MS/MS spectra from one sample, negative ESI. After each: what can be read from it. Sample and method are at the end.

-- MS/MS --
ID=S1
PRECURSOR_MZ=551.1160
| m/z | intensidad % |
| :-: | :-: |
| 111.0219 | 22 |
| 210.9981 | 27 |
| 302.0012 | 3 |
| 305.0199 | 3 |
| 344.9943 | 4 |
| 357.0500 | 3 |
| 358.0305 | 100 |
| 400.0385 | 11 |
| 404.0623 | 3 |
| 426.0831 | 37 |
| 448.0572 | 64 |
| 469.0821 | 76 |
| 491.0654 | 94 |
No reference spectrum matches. Tentative formulas, best first: C15H29N4O14P2-, score 0.23. tR 5.8 min.

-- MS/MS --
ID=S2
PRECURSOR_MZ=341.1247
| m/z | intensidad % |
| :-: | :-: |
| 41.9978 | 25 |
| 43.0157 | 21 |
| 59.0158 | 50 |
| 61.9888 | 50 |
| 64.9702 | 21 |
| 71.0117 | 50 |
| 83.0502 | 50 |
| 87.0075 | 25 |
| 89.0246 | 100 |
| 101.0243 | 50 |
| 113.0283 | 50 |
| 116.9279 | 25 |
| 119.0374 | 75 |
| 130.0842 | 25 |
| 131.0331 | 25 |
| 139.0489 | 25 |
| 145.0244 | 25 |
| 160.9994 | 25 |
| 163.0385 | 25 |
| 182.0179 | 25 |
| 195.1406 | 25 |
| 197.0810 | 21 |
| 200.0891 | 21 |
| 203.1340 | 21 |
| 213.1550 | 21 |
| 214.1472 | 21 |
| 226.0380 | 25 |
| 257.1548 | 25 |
Best ion formula, uncertain: C16H21O8-. This spectrum alone may not be enough to confirm it. Some main peaks are unassigned, so the spectrum may be mixed. tR 5.8 min.

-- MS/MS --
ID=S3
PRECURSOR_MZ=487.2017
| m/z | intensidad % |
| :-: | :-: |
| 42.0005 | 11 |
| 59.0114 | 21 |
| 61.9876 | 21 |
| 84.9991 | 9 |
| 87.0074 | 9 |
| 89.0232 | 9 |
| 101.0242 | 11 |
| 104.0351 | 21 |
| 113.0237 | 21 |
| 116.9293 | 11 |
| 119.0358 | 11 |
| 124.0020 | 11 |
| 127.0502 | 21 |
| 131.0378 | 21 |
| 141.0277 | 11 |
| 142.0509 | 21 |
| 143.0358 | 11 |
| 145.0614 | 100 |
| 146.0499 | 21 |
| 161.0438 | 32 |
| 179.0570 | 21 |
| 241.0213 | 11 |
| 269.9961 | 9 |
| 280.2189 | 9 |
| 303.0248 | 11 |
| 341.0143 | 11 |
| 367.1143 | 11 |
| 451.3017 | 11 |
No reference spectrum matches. Formula: undetermined. By mass alone: 145.0614 C5H9N2O3-, 104.0351 C3H6NO3-. The spectrum may be mixed. tR 5.9 min.

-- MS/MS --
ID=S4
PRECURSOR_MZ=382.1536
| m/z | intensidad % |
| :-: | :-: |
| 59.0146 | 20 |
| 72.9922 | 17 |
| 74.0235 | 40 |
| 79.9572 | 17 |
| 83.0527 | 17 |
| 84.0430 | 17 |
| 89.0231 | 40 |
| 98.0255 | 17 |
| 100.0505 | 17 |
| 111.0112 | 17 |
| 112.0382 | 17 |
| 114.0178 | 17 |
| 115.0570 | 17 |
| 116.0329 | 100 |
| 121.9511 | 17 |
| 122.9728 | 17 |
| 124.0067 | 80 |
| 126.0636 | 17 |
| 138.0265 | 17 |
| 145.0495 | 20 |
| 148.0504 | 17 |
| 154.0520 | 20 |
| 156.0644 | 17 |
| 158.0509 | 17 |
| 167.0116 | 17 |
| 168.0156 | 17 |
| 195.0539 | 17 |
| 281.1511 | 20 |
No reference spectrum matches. Formula: undetermined. By mass alone: 115.0570 C9H7-, 72.9922 C2HO3-, 59.0146 C2H3O2-. tR 6.0 min.

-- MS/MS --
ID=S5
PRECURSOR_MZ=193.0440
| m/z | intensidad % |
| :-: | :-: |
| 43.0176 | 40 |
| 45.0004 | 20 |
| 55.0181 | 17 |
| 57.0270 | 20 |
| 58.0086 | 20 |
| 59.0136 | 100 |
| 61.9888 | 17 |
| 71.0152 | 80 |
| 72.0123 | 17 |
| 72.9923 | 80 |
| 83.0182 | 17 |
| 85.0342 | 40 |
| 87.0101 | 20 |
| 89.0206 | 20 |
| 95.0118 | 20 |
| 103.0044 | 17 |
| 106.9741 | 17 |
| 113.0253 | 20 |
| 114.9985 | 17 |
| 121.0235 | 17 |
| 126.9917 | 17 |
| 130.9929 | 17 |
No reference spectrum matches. Tentative formulas, best first: C5H9N2O6-, score 0.16. Neutral losses: C6H6 to 114.9985. By mass alone: 72.9923 C2HO3-, 55.0181 C3H3O-. tR 5.9 min.

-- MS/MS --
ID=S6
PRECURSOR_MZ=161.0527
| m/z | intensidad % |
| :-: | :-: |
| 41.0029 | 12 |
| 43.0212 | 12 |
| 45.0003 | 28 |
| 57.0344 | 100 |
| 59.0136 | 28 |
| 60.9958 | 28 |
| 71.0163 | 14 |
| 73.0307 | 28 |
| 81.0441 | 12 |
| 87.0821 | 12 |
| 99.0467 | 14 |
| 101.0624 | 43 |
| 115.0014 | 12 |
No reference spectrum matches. Formula: undetermined. tR 6.0 min.

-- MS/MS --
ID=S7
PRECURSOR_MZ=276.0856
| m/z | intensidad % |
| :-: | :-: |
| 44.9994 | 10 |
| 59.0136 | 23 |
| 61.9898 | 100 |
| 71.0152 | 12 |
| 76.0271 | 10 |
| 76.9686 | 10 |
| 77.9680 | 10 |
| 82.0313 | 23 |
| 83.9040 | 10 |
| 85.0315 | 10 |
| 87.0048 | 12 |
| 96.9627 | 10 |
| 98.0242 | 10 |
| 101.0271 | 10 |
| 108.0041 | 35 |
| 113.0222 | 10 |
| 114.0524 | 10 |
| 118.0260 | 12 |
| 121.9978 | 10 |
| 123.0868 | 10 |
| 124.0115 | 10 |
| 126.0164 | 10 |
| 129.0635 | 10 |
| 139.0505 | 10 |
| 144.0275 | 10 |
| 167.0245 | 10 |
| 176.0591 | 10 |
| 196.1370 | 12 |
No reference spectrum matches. Formula: undetermined. By mass alone: 85.0315 C4H5O2-, 82.0313 C4H4NO-, 71.0152 C3H3O2-, 59.0136 C2H3O2-. tR 6.0 min.

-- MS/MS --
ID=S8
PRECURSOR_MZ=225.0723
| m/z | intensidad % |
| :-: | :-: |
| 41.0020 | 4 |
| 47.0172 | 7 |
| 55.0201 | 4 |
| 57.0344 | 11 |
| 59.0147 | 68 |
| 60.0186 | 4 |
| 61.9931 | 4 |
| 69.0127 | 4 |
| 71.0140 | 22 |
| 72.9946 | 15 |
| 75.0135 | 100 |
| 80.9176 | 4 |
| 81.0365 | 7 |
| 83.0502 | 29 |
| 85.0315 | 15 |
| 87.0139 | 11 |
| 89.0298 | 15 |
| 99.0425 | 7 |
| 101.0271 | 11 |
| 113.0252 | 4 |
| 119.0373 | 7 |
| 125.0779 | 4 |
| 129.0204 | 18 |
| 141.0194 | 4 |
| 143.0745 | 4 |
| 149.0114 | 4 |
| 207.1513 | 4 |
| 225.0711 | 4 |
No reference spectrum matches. Tentative formulas, best first: C6H13N2O7-, score 0.36. By mass alone: 85.0315 C4H5O2-, 81.0365 C5H5O-, 72.9946 C2HO3-, 71.0140 C3H3O2-, 59.0147 C2H3O2-, 57.0344 C3H5O-. tR 6.0 min.

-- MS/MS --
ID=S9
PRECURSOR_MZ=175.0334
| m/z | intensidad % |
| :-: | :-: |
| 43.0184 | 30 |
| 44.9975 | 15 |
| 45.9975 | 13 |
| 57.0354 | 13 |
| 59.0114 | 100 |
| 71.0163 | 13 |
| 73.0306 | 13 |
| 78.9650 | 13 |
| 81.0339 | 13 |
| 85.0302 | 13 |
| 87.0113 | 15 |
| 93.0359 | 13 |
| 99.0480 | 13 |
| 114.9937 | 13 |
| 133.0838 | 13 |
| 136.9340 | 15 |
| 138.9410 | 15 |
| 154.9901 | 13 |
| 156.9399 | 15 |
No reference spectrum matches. Formula: undetermined. tR 6.0 min.

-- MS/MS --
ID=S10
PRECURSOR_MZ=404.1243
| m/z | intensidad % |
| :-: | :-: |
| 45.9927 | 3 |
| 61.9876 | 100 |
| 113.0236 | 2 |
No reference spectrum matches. Tentative formulas, best first: C22H18N3O5-, score 0.27. tR 6.0 min.

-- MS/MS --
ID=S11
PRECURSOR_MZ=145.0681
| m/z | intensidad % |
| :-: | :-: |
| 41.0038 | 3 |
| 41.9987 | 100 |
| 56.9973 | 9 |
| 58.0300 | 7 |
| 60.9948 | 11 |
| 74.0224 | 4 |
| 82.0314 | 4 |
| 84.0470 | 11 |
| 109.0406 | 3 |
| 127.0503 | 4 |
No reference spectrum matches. Formula: undetermined. tR 5.9 min.

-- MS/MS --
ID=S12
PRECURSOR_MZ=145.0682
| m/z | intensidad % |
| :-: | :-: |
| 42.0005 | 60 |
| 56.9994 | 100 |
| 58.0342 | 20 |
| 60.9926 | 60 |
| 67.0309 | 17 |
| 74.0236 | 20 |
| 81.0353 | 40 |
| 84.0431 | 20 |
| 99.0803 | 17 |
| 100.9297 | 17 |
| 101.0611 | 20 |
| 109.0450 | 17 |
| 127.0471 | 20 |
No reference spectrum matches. Formula: undetermined. tR 6.0 min.

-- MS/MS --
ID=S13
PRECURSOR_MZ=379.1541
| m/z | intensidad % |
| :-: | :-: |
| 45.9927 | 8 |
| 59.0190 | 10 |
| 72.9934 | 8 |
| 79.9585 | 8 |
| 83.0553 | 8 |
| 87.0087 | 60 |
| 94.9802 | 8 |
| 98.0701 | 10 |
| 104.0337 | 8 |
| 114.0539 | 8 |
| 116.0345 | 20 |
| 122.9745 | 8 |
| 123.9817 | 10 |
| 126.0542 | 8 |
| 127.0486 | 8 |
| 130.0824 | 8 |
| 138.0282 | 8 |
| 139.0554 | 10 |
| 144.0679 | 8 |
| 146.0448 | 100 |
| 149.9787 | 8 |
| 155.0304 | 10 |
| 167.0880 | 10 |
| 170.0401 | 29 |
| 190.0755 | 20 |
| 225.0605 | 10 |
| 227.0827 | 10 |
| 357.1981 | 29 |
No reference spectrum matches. Formula: undetermined. By mass alone: 144.0679 C6H10NO3-, 87.0087 C3H3O3-, 72.9934 C2HO3-. tR 5.9 min.

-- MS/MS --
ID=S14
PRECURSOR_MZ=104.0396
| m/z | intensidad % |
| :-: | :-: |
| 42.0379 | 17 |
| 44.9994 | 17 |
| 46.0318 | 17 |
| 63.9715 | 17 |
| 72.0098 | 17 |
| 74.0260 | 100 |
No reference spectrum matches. Formula: undetermined. tR 5.9 min.

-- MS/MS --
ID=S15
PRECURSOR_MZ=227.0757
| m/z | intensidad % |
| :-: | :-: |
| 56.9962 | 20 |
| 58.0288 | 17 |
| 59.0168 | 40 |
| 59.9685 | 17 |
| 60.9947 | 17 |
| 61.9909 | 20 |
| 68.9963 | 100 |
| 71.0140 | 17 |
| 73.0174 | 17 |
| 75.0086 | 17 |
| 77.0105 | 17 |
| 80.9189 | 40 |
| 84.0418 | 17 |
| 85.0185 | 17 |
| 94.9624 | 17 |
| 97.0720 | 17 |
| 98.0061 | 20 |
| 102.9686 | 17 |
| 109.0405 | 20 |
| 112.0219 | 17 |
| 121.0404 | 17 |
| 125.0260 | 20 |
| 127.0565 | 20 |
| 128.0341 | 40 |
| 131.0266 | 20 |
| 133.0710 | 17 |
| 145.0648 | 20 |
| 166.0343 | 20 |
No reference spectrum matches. Formula: undetermined. By mass alone: 75.0086 C2H3O3-, 71.0140 C3H3O2-, 58.0288 C2H4NO-. tR 5.9 min.

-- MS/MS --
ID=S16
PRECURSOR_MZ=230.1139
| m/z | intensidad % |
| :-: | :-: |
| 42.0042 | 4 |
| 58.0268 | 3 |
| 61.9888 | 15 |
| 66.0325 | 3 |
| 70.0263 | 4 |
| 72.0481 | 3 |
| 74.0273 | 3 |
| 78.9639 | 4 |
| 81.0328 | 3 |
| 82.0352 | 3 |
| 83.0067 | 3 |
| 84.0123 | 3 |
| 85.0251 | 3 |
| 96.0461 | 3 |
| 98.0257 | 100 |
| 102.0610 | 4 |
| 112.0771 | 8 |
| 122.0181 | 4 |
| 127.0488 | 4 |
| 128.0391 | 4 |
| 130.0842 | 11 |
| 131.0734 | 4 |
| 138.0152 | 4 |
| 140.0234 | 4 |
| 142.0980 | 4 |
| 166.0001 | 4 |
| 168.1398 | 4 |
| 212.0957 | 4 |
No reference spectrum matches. Tentative formulas, best first: C9H16N3O4-, score 0.27. By mass alone: 98.0257 C4H4NO2-. tR 6.0 min.

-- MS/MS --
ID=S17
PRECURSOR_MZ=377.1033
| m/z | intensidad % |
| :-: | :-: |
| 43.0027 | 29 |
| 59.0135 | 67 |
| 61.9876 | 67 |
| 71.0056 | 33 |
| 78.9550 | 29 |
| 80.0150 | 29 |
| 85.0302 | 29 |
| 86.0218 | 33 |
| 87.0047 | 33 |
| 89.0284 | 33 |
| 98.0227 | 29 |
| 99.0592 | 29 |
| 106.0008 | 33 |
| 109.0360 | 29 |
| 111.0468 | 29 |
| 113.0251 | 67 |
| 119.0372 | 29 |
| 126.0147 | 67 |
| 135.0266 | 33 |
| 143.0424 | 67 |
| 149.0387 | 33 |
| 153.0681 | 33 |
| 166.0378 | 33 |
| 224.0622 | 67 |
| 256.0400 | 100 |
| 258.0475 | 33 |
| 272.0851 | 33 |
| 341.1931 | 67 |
Best ion formula, uncertain: C16H22ClO8-. This ion alone may not settle the call. Some main peaks are unassigned, so the spectrum may be mixed. tR 6.0 min.

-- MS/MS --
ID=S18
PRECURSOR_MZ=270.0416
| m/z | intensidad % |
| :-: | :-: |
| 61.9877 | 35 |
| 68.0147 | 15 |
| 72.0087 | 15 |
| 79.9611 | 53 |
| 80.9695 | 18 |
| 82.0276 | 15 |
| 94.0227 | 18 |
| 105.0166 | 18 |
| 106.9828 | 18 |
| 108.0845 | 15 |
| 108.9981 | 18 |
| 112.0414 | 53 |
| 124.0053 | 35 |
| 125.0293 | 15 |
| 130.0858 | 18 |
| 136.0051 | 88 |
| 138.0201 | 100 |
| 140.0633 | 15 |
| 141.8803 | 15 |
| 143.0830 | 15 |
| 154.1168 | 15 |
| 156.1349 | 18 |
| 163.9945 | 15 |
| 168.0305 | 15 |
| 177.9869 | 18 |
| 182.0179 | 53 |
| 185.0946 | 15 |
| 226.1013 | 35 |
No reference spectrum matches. Formula: undetermined. By mass alone: 112.0414 C5H6NO2-, 72.0087 C2H2NO2-, 68.0147 C3H2NO-. tR 5.9 min.

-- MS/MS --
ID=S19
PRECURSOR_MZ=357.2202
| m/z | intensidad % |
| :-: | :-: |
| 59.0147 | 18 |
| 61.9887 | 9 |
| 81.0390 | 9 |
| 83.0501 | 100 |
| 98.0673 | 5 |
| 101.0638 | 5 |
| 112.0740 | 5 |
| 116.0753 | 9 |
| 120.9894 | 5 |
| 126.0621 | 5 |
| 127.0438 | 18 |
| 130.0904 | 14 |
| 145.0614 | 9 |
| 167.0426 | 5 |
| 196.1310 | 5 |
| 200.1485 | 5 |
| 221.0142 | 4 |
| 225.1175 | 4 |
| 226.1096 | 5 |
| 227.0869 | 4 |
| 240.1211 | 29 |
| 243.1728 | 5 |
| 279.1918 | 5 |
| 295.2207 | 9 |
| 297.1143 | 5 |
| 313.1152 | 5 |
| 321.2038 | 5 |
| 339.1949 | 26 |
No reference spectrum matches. Tentative formulas, best first: C18H33N2O3S-, score 0.37. By mass alone: 145.0614 C5H9N2O3-, 59.0147 C2H3O2-. tR 5.9 min.

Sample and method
Organism: Haliotis discus hannai
MS platform: ABI Sciex 5600 TripleTOF
Study design: Juvenile Pacific abalone were acclimated at 10 °C or 30 °C for 62 days, then exposed to acute 31 °C heat stress. Hepatopancreas metabolomes were compared before and after heat exposure to study metabolic adaptation to heat.
Material: hepatopancreas
Acclimation: 30 °C for 62 days
Treatment: 31 °C acute heat for 3 hours
Method: negative ion mode, HILIC
Run details: heat exposure: group H exposure to 31°C for 3hours
Project: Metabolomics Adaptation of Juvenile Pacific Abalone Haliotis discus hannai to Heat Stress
